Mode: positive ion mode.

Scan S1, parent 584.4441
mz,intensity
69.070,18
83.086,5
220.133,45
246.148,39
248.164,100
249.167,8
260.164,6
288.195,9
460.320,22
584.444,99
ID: Low-mass fragments fit 69.070 C5H9+. Candidate ion formulas, none certain: C40H58NO2+ (85% of fragment height). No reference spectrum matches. Retention time: 10.2 min.

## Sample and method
Organism: Alternaria
Instrument: Q Exactive
Study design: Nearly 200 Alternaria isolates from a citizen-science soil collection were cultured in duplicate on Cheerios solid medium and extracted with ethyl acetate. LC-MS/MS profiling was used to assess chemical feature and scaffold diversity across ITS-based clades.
Time: 3 weeks
Extract: ethyl acetate
Method: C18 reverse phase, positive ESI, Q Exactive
Material: fungal culture extract
Study: Chemical and Genetic Fungal Diversity
